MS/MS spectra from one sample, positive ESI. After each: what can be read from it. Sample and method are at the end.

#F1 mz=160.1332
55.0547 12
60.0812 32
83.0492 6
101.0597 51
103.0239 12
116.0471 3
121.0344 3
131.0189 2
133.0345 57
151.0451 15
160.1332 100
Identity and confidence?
Losses from the precursor: C3H9N to 101.0597. Ion formula C8H18NO2+; adduct and structure open. This scan alone may not settle the call. (p = 0.98). tR 17 s.

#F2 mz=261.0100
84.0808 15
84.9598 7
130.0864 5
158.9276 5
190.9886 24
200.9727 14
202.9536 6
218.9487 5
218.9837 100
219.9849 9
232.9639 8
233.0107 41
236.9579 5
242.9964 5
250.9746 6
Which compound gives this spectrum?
Reads as metal adduct ion. (p = 0.52). tR 17 s.

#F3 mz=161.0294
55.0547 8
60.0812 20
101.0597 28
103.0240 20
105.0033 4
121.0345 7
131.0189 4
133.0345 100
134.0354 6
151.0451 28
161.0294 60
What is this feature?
Reads as magnesium adduct ion (MgC4H9O5+). (p = 0.94). tR 18 s.

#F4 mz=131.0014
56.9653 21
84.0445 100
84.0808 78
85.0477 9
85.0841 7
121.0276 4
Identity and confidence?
No formula scored well. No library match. tR 19 s.

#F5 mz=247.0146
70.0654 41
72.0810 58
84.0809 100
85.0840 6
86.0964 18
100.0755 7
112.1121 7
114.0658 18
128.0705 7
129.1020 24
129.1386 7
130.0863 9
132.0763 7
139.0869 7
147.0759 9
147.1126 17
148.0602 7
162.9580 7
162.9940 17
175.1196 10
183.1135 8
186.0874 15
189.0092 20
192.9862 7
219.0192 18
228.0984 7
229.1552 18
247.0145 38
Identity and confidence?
Losses from the precursor: CO to 219.0192. No formula scored well. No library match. tR 19 s.

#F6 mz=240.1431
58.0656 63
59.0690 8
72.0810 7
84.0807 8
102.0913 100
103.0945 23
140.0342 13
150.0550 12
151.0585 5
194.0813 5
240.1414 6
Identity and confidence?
Ion C12H19N2O3+, likely [M+H]+ of C12H18N2O3; structure open. The selected precursor is its M+1 isotope peak. (p = 0.79). tR 26 s.

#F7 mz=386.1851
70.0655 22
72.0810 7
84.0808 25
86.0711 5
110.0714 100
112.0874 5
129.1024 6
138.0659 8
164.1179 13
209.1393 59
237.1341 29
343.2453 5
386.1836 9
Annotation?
Tentatively CSCCC(NC(=O)C(NC(=O)C(N)Cc1cnc[nH]1)C(C)C)C(=O)O or a related isomer (C16H27N5O4S, [M+H]+). (p = 0.65). tR 29 s.
Chance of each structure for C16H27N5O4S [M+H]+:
  CSCCC(NC(=O)C(NC(=O)C(N)Cc1cnc[nH]1)C(C)C)C(=O)O, p=65%
  other, p=35%

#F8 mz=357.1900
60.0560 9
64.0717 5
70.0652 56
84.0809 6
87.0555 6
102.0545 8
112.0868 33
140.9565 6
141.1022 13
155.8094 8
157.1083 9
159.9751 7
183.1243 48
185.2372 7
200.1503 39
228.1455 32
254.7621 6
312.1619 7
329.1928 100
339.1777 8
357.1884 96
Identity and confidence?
Low-mass fragments fit 157.1083 C6H13N4O+, 141.1022 C7H13N2O+, 112.0868 C5H10N3+, 102.0545 C4H8NO2+, 70.0652 C4H8N+. No formula scored well. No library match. tR 38 s.

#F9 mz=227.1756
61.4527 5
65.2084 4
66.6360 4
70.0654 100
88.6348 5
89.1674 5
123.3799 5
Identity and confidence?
Tentative composition C12H23N2O2+. Another ion of the same compound would help confirm this. (p = 0.56). tR 98 s.

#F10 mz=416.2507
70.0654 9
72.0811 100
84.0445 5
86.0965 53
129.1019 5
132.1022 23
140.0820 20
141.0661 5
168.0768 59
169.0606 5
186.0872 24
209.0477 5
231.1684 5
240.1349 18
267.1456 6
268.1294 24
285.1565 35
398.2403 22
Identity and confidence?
Losses from the precursor: H2O to 398.2403. Ion C18H34N5O6+, likely [M+H]+ of C18H33N5O6; structure open. (p = 0.84). tR 136 s.

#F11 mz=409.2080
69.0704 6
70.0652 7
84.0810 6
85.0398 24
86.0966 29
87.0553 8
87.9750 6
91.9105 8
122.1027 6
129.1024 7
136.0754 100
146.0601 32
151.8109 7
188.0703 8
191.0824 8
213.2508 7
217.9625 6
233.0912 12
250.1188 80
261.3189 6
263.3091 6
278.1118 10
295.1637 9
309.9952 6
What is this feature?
Tentatively Asn-Tyr-Ile, CCC(C)C(NC(=O)C(Cc1ccc(O)cc1)NC(=O)C(N)CC(N)=O)C(=O)O or a related isomer (C19H28N4O6, [M+H]+). (p = 0.52). tR 140 s.
Chance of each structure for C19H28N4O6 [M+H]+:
  Asn-Tyr-Leu, CC(C)CC(NC(=O)C(Cc1ccc(O)cc1)NC(=O)C(N)CC(N)=O)C(=O)O, p=7%
  Asn-Tyr-Ile, CCC(C)C(NC(=O)C(Cc1ccc(O)cc1)NC(=O)C(N)CC(N)=O)C(=O)O, p=4%
  other, p=89%

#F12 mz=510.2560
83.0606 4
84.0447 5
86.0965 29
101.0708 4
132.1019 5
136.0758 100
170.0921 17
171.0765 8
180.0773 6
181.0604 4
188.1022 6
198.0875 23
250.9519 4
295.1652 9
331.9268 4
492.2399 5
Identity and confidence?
Low-mass fragments fit 171.0765 C7H11N2O3+, 170.0921 C7H12N3O2+, 136.0758 C8H10NO+, 132.1019 C6H14NO2+, 86.0965 C5H12N+. Formula candidates: C21H41N3O9P+ (score 0.11, explains 88%). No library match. tR 151 s.

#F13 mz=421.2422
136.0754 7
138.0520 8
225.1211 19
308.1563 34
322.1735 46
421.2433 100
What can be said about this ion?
Ion C19H34N4NaO5+, likely [M+Na]+ of C19H34N4O5; structure open. Class: Polypeptides. This scan alone may not settle the call. (p = 0.89). tR 153 s.
Chance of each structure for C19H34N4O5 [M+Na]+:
  CCC(C)C(NC(=O)C(C)N)C(=O)N1CCCC1C(=O)NC(C(=O)O)C(C)C (in silico), p=4%
  CCC(C)C(N)C(=O)NC(C)C(=O)N1CCCC1C(=O)NC(C(=O)O)C(C)C (in silico), p=4%
  CC(C)CC(N)C(=O)NC(C)C(=O)N1CCCC1C(=O)NC(C(=O)O)C(C)C (in silico), p=3%
  other, p=89%

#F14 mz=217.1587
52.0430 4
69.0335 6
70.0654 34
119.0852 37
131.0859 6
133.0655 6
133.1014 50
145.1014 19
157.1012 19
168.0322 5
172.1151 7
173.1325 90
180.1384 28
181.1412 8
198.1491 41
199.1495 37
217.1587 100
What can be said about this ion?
Losses from the precursor: H2O to 199.1495. Low-mass fragments fit 173.1325 C13H17+, 157.1012 C12H13+, 145.1014 C11H13+, 133.1014 C10H13+, 119.0852 C9H11+. No formula scored well. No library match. tR 157 s.

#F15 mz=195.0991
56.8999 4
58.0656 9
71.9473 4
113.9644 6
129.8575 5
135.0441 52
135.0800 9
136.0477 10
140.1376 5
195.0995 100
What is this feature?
Tentative composition C9H16NaO3+. Another ion of the same compound would help confirm this. tR 158 s.

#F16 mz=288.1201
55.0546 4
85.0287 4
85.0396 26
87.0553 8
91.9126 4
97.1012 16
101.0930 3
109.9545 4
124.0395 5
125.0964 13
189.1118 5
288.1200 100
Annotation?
Ion C14H19NNaO4+, likely [M+Na]+ of C14H19NO4; structure open. Another ion of the same compound would help confirm this. (p = 0.91). tR 170 s.

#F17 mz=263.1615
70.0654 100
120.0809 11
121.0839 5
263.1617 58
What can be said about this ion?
Low-mass fragments fit 70.0654 C4H8N+. No formula scored well. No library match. tR 178 s.

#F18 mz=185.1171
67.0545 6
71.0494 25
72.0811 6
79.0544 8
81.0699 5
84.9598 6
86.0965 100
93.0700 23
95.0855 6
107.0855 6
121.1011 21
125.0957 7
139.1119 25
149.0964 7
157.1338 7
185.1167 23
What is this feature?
Losses from the precursor: CH2O2 to 139.1119, CH2O2 + H2O to 121.1011. Low-mass fragments fit 139.1119 C9H15O+, 121.1011 C9H13+, 93.0700 C7H9+, 79.0544 C6H7+, 71.0494 C4H7O+. No formula scored well. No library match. tR 181 s.

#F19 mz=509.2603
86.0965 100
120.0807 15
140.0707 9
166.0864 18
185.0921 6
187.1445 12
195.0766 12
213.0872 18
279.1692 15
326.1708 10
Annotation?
Low-mass fragments fit 140.0707 C7H10NO2+, 120.0807 C8H10N+, 86.0965 C5H12N+. Formula candidates: C24H37N4O8+ (score 0.14, explains 90%). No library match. tR 185 s.

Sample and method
Organism or sample type: Mus musculus
MS platform: Q Exactive
Setting: chronic disruption of rhythms
Strain: C57BL/6N
Social defeat: SHC
Material: feces
Time: day 62
Latitude and longitude as deposited: 40.10 N, 107.25 W
Method: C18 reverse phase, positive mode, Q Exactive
Treatment: vehicle (borate-buffered saline)
Project: ONR Primary - Stool
Tags: GNPS, stool, sleep, metabolomics
Accession: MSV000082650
